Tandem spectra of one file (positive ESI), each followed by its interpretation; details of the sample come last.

Spectrum(Spectrum="F1", Z="1+", PrecMz=410.2335, peaks={84.0811: (999, "C5H10N+"), 113.0002: 533, 169.0265: 508, 189.1282: (336, "C13H17O+"), 364.2277: (273, "C24H30NO2+"), 149.0966: (259, "C10H13O+"), 95.0858: (173, "C7H11+"), 392.2227: (144, "C25H30NO3+"), 130.0869: (134, "C6H12NO2+"), 81.0702: (126, "C6H9+"), 69.0703: (122, "C5H9+"), 109.1016: (115, "C8H13+"), 175.1124: (106, "C12H15O+"), 85.0287: (106, "C4H5O2+"), 83.0858: (105, "C6H11+"), 187.0374: 93, 71.0859: (87, "C5H11+"), 57.0704: (85, "C4H9+"), 129.1028: 84, 97.1015: (80, "C7H13+"), 121.1017: (80, "C9H13+"), 365.2311: 79})
ID: Ion formula C25H32NO4+; adduct and structure open. This scan alone may not settle the call. Retention 5.1 min.

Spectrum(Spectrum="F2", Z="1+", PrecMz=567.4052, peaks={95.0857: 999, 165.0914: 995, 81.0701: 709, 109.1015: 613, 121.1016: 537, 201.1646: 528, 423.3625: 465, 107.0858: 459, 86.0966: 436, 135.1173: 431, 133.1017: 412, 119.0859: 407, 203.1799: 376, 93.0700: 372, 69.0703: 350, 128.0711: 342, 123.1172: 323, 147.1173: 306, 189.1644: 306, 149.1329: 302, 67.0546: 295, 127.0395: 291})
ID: Low-mass fragments fit 149.1329 C11H17+, 147.1173 C11H15+, 135.1173 C10H15+, 133.1017 C10H13+, 128.0711 C6H10NO2+, 127.0395 C6H7O3+, 123.1172 C9H15+, 121.1016 C9H13+, 119.0859 C9H11+, 109.1015 C8H13+, 107.0858 C8H11+, 95.0857 C7H11+, 93.0700 C7H9+, 86.0966 C5H12N+, 81.0701 C6H9+, 69.0703 C5H9+, 67.0546 C5H7+. Formula: undetermined. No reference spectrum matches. Retention 5.6 min.

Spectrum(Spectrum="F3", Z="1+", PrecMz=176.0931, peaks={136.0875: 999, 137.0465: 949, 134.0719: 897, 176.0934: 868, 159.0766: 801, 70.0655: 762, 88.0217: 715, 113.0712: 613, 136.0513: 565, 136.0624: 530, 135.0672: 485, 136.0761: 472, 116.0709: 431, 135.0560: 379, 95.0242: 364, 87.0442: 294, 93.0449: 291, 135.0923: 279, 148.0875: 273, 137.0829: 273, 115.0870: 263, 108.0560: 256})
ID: Ion formula probably C8H10N5+. Retention 6.7 min.

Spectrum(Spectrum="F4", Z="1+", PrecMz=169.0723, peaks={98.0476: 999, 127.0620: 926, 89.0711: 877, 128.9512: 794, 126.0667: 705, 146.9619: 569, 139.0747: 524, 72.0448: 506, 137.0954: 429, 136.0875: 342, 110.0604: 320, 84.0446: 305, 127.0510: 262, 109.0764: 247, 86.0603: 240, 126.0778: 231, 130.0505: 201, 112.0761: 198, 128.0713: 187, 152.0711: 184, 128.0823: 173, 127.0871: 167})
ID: Likely formula C6H8N4O2 ([M+H]+, ion C6H9N4O2+). Retention 6.4 min.

Spectrum(Spectrum="F5", Z="1+", PrecMz=280.2635, peaks={81.0701: (999, "C6H9+"), 95.0857: (992, "C7H11+"), 109.1015: (603, "C8H13+"), 69.0703: (588, "C5H9+"), 83.0858: (556, "C6H11+"), 263.2372: (545, "C18H31O+"), 67.0546: (520, "C5H7+"), 97.1014: (453, "C7H13+"), 245.2267: (449, "C18H29+"), 280.2638: (436, "C18H34NO+ precursor"), 123.1172: (380, "C9H15+"), 57.0704: (291, "C4H9+"), 133.1017: (286, "C10H13+"), 121.1016: (277, "C9H13+"), 55.0548: (235, "C4H7+"), 161.1326: 228, 93.0701: (224, "C7H9+"), 135.1174: (221, "C10H15+"), 147.1173: (207, "C11H15+"), 119.0859: (204, "C9H11+"), 107.0858: (203, "C8H11+"), 149.1328: (197, "C11H17+")})
ID: Tentatively the lipid FA 18:2 amide (C18H33NO, [M+H]+). Retention 5.5 min.

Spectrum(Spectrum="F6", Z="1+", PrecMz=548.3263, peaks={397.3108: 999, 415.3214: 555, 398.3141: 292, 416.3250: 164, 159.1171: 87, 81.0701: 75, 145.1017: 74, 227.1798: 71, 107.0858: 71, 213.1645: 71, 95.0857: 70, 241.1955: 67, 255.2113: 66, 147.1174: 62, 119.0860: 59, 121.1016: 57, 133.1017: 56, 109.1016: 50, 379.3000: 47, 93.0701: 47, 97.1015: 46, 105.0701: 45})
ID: Likely formula C27H46O8S ([M+NH4]+, ion C27H50NO8S+). Retention 4.4 min.

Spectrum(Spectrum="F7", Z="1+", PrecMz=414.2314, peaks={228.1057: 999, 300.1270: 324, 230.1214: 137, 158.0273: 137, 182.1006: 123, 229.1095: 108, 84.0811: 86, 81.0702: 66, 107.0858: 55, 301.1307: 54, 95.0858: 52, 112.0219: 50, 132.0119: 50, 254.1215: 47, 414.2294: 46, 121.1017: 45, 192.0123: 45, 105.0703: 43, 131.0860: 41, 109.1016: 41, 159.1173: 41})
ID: Candidate ion formulas, none certain: C21H36NO5S+ 0.81. Assuming C21H36NO5S+: main product ions: 300.1270 C14H22NO4S+, 254.1215 C13H20NO2S+, 230.1214 C11H20NO2S+, 228.1057 C11H18NO2S+, 192.0123 C9H6NO2S+, 182.1006 C10H16NS+, 159.1173 C12H15+, 158.0273 C6H8NO2S+, 132.0119 C4H6NO2S+, 131.0860 C10H11+, 121.1017 C9H13+, 112.0219 C5H6NS+, 109.1016 C8H13+, 107.0858 C8H11+, 105.0703 C8H9+, 95.0858 C7H11+, 84.0811 C5H10N+, 81.0702 C6H9+. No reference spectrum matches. Retention 3.9 min.

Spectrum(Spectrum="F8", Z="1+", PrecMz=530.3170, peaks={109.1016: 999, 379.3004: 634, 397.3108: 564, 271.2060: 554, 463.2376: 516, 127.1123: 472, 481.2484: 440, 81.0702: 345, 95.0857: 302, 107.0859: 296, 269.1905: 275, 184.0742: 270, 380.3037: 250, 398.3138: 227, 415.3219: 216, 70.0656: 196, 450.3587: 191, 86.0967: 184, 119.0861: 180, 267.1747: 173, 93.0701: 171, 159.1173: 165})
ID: Low-mass fragments fit 159.1173 C12H15+, 127.1123 C8H15O+, 119.0861 C9H11+, 109.1016 C8H13+, 107.0859 C8H11+, 95.0857 C7H11+, 93.0701 C7H9+, 86.0967 C5H12N+, 81.0702 C6H9+, 70.0656 C4H8N+. Formula: undetermined. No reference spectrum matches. Retention 4.2 min.

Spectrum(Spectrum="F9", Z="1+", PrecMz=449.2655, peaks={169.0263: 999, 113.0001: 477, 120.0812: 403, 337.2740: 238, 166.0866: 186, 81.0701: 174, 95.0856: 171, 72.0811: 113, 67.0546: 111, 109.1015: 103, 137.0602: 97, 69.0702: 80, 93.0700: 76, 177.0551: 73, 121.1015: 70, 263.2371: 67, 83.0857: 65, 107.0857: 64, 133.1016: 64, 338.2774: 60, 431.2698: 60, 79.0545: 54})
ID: Low-mass fragments fit 133.1016 C10H13+, 121.1015 C9H13+, 120.0812 C8H10N+, 109.1015 C8H13+, 107.0857 C8H11+, 95.0856 C7H11+, 93.0700 C7H9+, 83.0857 C6H11+, 81.0701 C6H9+, 79.0545 C6H7+, 72.0811 C4H10N+, 69.0702 C5H9+, 67.0546 C5H7+. Formula: undetermined. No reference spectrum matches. Retention 5.5 min.

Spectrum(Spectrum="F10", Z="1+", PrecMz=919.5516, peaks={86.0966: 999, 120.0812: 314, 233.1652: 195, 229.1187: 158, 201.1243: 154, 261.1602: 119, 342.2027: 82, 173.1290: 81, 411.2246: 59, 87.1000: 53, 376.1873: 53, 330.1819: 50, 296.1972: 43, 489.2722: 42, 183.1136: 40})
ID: Low-mass fragments fit 173.1290 C8H17N2O2+, 120.0812 C8H10N+, 86.0966 C5H12N+. Formula: undetermined. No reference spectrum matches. Retention 3.7 min.

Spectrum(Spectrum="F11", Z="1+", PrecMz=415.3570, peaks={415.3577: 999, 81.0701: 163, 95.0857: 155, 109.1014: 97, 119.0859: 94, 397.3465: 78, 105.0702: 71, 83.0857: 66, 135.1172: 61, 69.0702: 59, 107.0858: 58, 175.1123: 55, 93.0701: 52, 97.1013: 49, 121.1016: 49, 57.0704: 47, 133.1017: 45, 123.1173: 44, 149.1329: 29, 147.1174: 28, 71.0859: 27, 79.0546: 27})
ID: Losses from the precursor: H2O to 397.3465. Low-mass fragments fit 149.1329 C11H17+, 147.1174 C11H15+, 135.1172 C10H15+, 133.1017 C10H13+, 123.1173 C9H15+, 121.1016 C9H13+, 119.0859 C9H11+, 109.1014 C8H13+, 107.0858 C8H11+, 105.0702 C8H9+, 97.1013 C7H13+, 95.0857 C7H11+, 93.0701 C7H9+, 83.0857 C6H11+, 81.0701 C6H9+, 79.0546 C6H7+, 71.0859 C5H11+, 69.0702 C5H9+, 57.0704 C4H9+. Formula: undetermined. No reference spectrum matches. Retention 6.1 min.

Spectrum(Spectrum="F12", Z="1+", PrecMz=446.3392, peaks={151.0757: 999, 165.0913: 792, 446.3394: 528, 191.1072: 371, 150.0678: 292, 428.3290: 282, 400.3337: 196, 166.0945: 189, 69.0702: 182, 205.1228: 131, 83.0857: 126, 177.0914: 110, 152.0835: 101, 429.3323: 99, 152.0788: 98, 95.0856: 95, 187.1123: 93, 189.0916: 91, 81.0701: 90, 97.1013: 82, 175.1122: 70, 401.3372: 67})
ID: Losses from the precursor: H2O to 428.3290, CH2O2 to 400.3337. Candidate ion formulas, none certain: C26H44N3O3+ 0.88. If right, neutral C26H43N3O3, [M+H]+. Assuming C26H44N3O3+: peaks explained: 428.3290 C26H42N3O2+, 400.3337 C25H42N3O+, 205.1228 C13H17O2+, 191.1072 C12H15O2+, 189.0916 C12H13O2+, 187.1123 C13H15O+, 177.0914 C11H13O2+, 175.1122 C12H15O+, 165.0913 C10H13O2+, 151.0757 C9H11O2+, 97.1013 C7H13+, 95.0856 C7H11+, 83.0857 C6H11+, 81.0701 C6H9+, 69.0702 C5H9+. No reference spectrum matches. Retention 5.7 min.

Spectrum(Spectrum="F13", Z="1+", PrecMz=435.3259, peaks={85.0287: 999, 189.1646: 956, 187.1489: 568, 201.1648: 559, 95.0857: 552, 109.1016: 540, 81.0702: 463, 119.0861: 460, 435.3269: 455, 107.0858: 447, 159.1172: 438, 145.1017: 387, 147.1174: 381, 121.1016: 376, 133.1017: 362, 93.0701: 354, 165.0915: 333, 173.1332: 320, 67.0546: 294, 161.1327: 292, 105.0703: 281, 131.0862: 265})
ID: Low-mass fragments fit 173.1332 C13H17+, 161.1327 C12H17+, 159.1172 C12H15+, 147.1174 C11H15+, 145.1017 C11H13+, 133.1017 C10H13+, 131.0862 C10H11+, 121.1016 C9H13+, 119.0861 C9H11+, 109.1016 C8H13+, 107.0858 C8H11+, 105.0703 C8H9+, 95.0857 C7H11+, 93.0701 C7H9+, 85.0287 C4H5O2+, 81.0702 C6H9+, 67.0546 C5H7+. Formula: undetermined. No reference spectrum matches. Retention 4.6 min.

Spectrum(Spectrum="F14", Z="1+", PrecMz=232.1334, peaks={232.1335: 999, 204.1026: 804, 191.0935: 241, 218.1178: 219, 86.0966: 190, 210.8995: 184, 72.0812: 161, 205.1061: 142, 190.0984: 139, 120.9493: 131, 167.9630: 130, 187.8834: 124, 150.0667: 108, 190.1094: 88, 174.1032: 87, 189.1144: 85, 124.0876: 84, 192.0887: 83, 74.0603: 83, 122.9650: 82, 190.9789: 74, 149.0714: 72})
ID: Likely formula C14H17NO2 ([M+H]+, ion C14H18NO2+). Retention 6.5 min.

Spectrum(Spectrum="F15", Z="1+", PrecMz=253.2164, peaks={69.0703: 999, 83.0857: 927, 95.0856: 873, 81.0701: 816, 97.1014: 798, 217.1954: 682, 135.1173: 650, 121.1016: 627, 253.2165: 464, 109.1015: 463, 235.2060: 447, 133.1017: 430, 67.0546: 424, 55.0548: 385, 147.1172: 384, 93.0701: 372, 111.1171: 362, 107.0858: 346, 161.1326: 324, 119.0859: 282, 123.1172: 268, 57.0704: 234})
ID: Losses from the precursor: H2O to 235.2060, 2 H2O to 217.1954. Low-mass fragments fit 135.1173 C10H15+, 123.1172 C9H15+, 121.1016 C9H13+, 111.1171 C8H15+, 109.1015 C8H13+, 107.0858 C8H11+, 97.1014 C7H13+, 95.0856 C7H11+, 93.0701 C7H9+, 83.0857 C6H11+, 81.0701 C6H9+, 69.0703 C5H9+, 67.0546 C5H7+, 57.0704 C4H9+, 55.0548 C4H7+. Formula: undetermined. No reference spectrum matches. Retention 3.9 min.

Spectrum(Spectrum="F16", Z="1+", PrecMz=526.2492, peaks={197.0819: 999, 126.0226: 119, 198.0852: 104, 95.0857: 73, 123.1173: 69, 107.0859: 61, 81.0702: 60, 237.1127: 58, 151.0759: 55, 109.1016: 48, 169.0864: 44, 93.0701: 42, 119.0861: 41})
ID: Low-mass fragments fit 123.1173 C9H15+, 107.0859 C8H11+, 95.0857 C7H11+, 81.0702 C6H9+. Formula: undetermined. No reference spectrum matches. Retention 4.5 min.

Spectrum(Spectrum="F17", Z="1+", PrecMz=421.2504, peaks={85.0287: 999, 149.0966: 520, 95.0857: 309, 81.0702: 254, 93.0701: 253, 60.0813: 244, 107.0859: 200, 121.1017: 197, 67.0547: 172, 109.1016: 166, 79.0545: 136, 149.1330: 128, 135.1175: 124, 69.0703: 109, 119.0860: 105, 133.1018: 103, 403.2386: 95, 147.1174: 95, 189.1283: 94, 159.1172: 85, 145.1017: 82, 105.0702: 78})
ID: Low-mass fragments fit 159.1172 C12H15+, 149.1330 C11H17+, 149.0966 C10H13O+, 147.1174 C11H15+, 145.1017 C11H13+, 135.1175 C10H15+, 133.1018 C10H13+, 121.1017 C9H13+, 119.0860 C9H11+, 109.1016 C8H13+, 107.0859 C8H11+, 105.0702 C8H9+, 95.0857 C7H11+, 93.0701 C7H9+, 85.0287 C4H5O2+, 81.0702 C6H9+, 79.0545 C6H7+, 69.0703 C5H9+, 67.0547 C5H7+, 60.0813 C3H10N+. Candidate ion formulas, none certain: C26H33N2O3+ 0.37. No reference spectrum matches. Retention 4.9 min.

Spectrum(Spectrum="F18", Z="1+", PrecMz=445.3462, peaks={104.1072: (999, "C5H14NO+"), 104.0530: (676, "C4H10NS+"), 136.0763: (300, "C8H10NO+"), 427.3356: (275, "C24H47N2O2S+"), 182.0818: (252, "C9H12NO3+"), 165.0550: (197, "C9H9O3+"), 165.0914: (197, "C10H13O2+"), 56.0500: (185, "C3H6N+"), 69.0703: (117, "C5H9+"), 95.0856: (115, "C7H11+"), 114.0917: (100, "C6H12NO+"), 81.0701: (97, "C6H9+"), 109.1015: (96, "C8H13+"), 153.0550: (88, "C8H9O3+"), 428.3390: 80, 121.1016: (69, "C9H13+"), 107.0858: (65, "C8H11+"), 125.0602: (64, "C7H9O2+"), 123.1172: (58, "C9H15+"), 93.0700: (58, "C7H9+"), 105.1106: 56, 106.0865: (52, "C4H12NO2+")})
ID: Ion formula probably C24H49N2O3S+. This scan alone may not settle the call. Retention 5.5 min.
Chance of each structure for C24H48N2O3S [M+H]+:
0.11 CCCCCCCCCCCCCC(=O)NC(CCSC)C(=O)NC(CO)C(C)C (in silico)
0.89 other

Spectrum(Spectrum="F19", Z="1+", PrecMz=584.3732, peaks={104.1073: (999, "C5H14NO+"), 184.0741: (161, "C5H15NO4P+"), 86.0967: (142, "C5H12N+"), 125.0004: (63, "C2H6O4P+"), 105.1107: 53, 60.0813: (50, "C3H10N+"), 584.3721: (45, "C31H55NO7P+ precursor")})
ID: Ion formula probably C31H55NO7P+. Likely class: Glycerophospholipids. Retention 5.0 min.

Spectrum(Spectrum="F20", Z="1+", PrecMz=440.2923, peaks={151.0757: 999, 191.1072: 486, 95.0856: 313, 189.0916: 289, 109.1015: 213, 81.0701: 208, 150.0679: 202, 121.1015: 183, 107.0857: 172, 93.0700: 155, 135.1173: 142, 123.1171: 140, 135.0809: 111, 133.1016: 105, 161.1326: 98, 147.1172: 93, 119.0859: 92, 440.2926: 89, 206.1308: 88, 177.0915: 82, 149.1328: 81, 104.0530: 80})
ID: Candidate ion formulas, none certain: C24H43NO4P+ 0.66; C26H38N3O3+ 0.32. If right, neutral C24H42NO4P, [M+H]+. Assuming C24H43NO4P+: fragments: 161.1326 C12H17+, 149.1328 C11H17+, 147.1172 C11H15+, 135.1173 C10H15+, 135.0809 C9H11O+, 133.1016 C10H13+, 123.1171 C9H15+, 121.1015 C9H13+, 119.0859 C9H11+, 109.1015 C8H13+, 107.0857 C8H11+, 95.0856 C7H11+, 93.0700 C7H9+, 81.0701 C6H9+. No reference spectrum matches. Retention 5.5 min.

Spectrum(Spectrum="F21", Z="1+", PrecMz=349.1999, peaks={349.1993: (999, "C18H30NaO5+ precursor"), 173.1178: (711, "C9H17O3+"), 81.0702: (580, "C6H9+"), 109.1016: (506, "C8H13+"), 95.0857: (457, "C7H11+"), 67.0547: (405, "C5H7+"), 179.1437: (373, "C12H19O+"), 295.2276: 373, 277.2166: 368, 121.1017: (350, "C9H13+"), 72.0812: 343, 107.0859: (337, "C8H11+"), 93.0701: (337, "C7H9+"), 69.0703: (328, "C5H9+"), 159.1171: (317, "C12H15+"), 155.1069: (310, "C9H15O2+"), 119.0859: (295, "C9H11+"), 105.0701: (288, "C8H9+"), 133.1017: (280, "C10H13+"), 91.0544: (279, "C7H7+"), 332.2217: 247, 131.0860: (242, "C10H11+")})
ID: Ion formula probably C18H30NaO5+. Retention 4.2 min.

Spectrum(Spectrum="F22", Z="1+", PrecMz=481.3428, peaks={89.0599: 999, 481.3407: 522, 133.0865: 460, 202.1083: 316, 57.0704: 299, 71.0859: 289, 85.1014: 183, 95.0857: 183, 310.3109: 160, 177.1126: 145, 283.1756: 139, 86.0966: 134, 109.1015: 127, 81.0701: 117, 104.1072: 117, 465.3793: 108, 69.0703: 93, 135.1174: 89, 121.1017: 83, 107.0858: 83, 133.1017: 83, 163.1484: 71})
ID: Low-mass fragments fit 163.1484 C12H19+, 135.1174 C10H15+, 133.1017 C10H13+, 133.0865 C6H13O3+, 121.1017 C9H13+, 109.1015 C8H13+, 107.0858 C8H11+, 104.1072 C5H14NO+, 95.0857 C7H11+, 89.0599 C4H9O2+, 86.0966 C5H12N+, 85.1014 C6H13+, 81.0701 C6H9+, 71.0859 C5H11+, 69.0703 C5H9+, 57.0704 C4H9+. Formula: undetermined. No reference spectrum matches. Retention 5.6 min.

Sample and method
Sample origin: Mus musculus
Instrument: Q-Exactive
Material: feces
Title: assorted dataset
